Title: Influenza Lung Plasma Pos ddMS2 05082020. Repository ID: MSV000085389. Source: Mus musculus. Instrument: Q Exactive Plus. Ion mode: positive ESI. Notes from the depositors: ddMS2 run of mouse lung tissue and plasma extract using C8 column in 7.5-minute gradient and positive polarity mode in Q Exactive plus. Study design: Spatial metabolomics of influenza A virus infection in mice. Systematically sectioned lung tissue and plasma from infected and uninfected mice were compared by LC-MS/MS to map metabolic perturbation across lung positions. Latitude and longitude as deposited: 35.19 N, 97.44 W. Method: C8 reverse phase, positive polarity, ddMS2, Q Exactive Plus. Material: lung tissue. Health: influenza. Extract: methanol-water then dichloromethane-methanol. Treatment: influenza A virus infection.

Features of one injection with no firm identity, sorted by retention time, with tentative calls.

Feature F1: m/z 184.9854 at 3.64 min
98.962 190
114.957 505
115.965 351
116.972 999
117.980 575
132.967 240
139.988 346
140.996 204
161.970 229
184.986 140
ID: Reads as inorganic or metal-containing ion.

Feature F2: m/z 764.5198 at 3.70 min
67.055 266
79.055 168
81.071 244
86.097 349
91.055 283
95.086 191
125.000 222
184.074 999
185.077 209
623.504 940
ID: Best ion formula, uncertain: C43H75NO8P+.
Assigned peaks: 67.055: C5H7+; 79.055: C6H7+; 81.071: C6H9+; 86.097: C5H12N+; 91.055: C7H7+; 95.086: C7H11+; 125.000: C2H6O4P+; 184.074: C5H15NO4P+

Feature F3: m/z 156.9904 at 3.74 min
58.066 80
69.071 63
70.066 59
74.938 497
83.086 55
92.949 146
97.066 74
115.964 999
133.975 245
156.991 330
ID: Reads as inorganic or metal-containing ion.

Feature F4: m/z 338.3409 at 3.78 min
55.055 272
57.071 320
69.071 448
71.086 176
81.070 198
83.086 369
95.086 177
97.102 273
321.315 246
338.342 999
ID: Likely formula C22H43NO ([M+H]+, ion C22H44NO+).
Assigned peaks: 55.055: C4H7+; 57.071: C4H9+; 69.071: C5H9+; 71.086: C5H11+; 81.070: C6H9+; 83.086: C6H11+; 95.086: C7H11+; 97.102: C7H13+; 321.315: C22H41O+ (NH3 lost); 338.342: C22H44NO+ (precursor)

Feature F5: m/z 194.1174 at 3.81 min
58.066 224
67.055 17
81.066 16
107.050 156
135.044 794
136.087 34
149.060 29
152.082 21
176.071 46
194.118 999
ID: Likely formula C11H16NO2 ([M]+, ion C11H16NO2+).
Ranked candidates for C11H16NO2 [M]+: 57% (4-carboxyphenyl)methyl-trimethylazanium, C[N+](C)(C)Cc1ccc(C(=O)O)cc1; 6% (3-carboxyphenyl)methyl-trimethylazanium, C[N+](C)(C)Cc1cccc(C(=O)O)c1; 37% something else
Assigned peaks: 58.066: C3H8N+ (C8H8O2 lost); 107.050: C7H7O+ (C4H9NO lost); 135.044: C8H7O2+ (C3H9N lost); 194.118: C11H16NO2+ (precursor)

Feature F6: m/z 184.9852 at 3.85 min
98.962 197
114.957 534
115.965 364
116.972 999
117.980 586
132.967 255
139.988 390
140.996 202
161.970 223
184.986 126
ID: Reads as inorganic or metal-containing ion.

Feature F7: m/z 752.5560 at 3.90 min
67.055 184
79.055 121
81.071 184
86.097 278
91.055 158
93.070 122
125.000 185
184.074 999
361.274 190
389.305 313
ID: Best ion formula, uncertain: C43H79NO7P+.
Assigned peaks: 67.055: C5H7+; 79.055: C6H7+; 81.071: C6H9+; 86.097: C5H12N+; 91.055: C7H7+; 93.070: C7H9+; 125.000: C2H6O4P+; 184.074: C5H15NO4P+; 361.274: C23H37O3+

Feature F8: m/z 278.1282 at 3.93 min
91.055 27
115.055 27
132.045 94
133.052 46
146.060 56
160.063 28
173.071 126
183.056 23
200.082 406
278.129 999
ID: Likely Coelenteramine, Nc1ncc(-c2ccc(O)cc2)nc1Cc1ccccc1 (C17H15N3O, [M+H]+).
Ranked candidates for C17H15N3O [M+H]+: 74% Coelenteramine, Nc1ncc(-c2ccc(O)cc2)nc1Cc1ccccc1; 26% something else
Assigned peaks: 91.055: C7H7+ benzyl/tropylium; 115.055: C9H7+ (C8H9N3O lost); 132.045: C8H6NO+ (C9H10N2 lost); 133.052: C8H7NO+•; 146.060: C9H8NO+ (C8H8N2 lost); 173.071: C10H9N2O+ (C7H7N lost); 183.056: C11H7N2O+ (C6H9N lost); 200.082: C11H10N3O+ (C6H6 lost); 278.129: C17H16N3O+ (precursor)

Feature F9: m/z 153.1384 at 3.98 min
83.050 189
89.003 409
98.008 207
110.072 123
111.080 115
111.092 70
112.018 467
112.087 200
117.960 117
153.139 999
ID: Ion formula C9H17N2+; adduct and structure open. Another ion of the same compound would help confirm this. Much of the strong signal is not assigned to this ion.

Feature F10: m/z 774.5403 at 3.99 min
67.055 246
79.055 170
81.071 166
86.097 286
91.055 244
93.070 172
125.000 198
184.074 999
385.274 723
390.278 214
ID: Best ion formula, uncertain: C45H77NO7P+. Likely class: Glycerophospholipids. This scan alone may not settle the call.
Assigned peaks: 67.055: C5H7+; 79.055: C6H7+; 81.071: C6H9+; 86.097: C5H12N+; 91.055: C7H7+; 93.070: C7H9+; 125.000: C2H6O4P+; 184.074: C5H15NO4P+; 390.278: C20H41NO4P+

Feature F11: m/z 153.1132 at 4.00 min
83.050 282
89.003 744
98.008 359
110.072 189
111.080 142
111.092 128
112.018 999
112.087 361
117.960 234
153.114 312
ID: Best ion formula, uncertain: C7H13N4+.

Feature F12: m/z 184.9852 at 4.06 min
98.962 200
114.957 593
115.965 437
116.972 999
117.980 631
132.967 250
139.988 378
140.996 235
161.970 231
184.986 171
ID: Reads as inorganic or metal-containing ion.

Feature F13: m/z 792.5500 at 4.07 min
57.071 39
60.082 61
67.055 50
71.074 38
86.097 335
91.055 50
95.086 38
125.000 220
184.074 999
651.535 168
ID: Best ion formula, uncertain: C45H79NO8P+.
Assigned peaks: 60.082: C3H10N+; 67.055: C5H7+; 86.097: C5H12N+; 91.055: C7H7+; 125.000: C2H6O4P+; 184.074: C5H15NO4P+

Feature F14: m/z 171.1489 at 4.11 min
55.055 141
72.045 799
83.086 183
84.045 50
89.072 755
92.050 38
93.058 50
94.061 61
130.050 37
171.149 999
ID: Likely formula C9H18N2O ([M+H]+, ion C9H19N2O+).
Ranked candidates for C9H18N2O [M+H]+: 27% 3-Cyclohexyl-1,1-dimethylurea, CN(C)C(=O)NC1CCCCC1; 73% something else
Assigned peaks: 55.055: C4H7+ (C5H12N2O lost); 72.045: C3H6NO+ (C6H13N lost); 83.086: C6H11+ (C3H8N2O lost); 84.045: C4H6NO+ (C5H13N lost); 89.072: C3H9N2O+ (C6H10 lost); 92.050: C6H6N+ (C3H13NO lost); 171.149: C9H19N2O+ (precursor)

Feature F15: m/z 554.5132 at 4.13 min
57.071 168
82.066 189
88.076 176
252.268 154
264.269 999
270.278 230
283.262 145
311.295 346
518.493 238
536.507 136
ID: Likely formula C34H67NO4 ([M+H]+, ion C34H68NO4+).
Assigned peaks: 57.071: C4H9+; 82.066: C5H8N+; 88.076: C4H10NO+; 264.269: C18H34N+; 311.295: C20H39O2+; 536.507: C34H66NO3+ (H2O lost)
